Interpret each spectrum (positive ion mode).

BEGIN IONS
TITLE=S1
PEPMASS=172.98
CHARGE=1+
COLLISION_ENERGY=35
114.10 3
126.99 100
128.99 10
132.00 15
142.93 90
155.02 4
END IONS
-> Reads as inorganic or metal-containing ion. This scan alone may not settle the call. tR 460 s.

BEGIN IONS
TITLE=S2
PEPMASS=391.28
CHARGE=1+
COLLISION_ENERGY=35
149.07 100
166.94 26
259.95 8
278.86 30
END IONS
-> Reads as siloxane background ion. This scan alone may not settle the call. tR 451 s.

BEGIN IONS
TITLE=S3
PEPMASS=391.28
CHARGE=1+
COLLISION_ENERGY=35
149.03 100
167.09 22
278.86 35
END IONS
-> Reads as siloxane background ion. This scan alone may not settle the call. tR 453 s.

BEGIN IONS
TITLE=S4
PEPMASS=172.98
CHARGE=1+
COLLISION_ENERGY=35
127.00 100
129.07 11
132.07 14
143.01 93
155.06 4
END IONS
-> Reads as inorganic or metal-containing ion. This scan alone may not settle the call. tR 451 s.

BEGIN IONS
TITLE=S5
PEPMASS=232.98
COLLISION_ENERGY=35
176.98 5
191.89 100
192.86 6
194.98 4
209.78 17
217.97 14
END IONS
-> Reads as inorganic or metal-containing ion. This scan alone may not settle the call. tR 462 s.

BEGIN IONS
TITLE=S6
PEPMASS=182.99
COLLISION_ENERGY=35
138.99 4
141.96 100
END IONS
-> Reads as inorganic or metal-containing ion. tR 460 s.

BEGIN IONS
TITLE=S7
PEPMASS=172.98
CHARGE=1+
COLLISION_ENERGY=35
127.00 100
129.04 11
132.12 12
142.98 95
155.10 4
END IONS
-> Reads as inorganic or metal-containing ion. tR 456 s.

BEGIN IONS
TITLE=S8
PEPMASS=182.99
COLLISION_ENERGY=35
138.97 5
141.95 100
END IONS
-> Reads as inorganic or metal-containing ion. This scan alone may not settle the call. tR 458 s.

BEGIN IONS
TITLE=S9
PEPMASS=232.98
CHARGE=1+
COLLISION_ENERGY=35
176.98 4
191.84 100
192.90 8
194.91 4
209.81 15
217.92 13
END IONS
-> Reads as inorganic or metal-containing ion. This scan alone may not settle the call. tR 455 s.

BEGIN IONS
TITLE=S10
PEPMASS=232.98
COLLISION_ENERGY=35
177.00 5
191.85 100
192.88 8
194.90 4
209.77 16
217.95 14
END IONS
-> Reads as inorganic or metal-containing ion. This scan alone may not settle the call. tR 457 s.

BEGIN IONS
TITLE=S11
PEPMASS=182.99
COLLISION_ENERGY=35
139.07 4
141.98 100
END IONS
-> Reads as inorganic or metal-containing ion. tR 452 s.

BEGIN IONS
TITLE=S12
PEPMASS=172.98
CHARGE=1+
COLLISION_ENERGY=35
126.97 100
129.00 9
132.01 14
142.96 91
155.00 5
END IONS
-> Reads as inorganic or metal-containing ion. This scan alone may not settle the call. tR 458 s.

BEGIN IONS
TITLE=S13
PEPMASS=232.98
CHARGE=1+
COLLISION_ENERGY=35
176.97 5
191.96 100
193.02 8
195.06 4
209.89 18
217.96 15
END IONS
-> Reads as inorganic or metal-containing ion. tR 460 s.

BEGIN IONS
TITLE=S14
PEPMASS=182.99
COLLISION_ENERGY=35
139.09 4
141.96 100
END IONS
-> Reads as inorganic or metal-containing ion. This scan alone may not settle the call. tR 455 s.

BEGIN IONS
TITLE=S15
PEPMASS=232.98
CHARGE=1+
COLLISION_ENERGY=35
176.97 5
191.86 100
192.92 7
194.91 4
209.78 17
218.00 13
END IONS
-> Reads as inorganic or metal-containing ion. This scan alone may not settle the call. tR 452 s.

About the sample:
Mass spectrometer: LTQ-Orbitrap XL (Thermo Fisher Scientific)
Sample: a blank or control run
Title: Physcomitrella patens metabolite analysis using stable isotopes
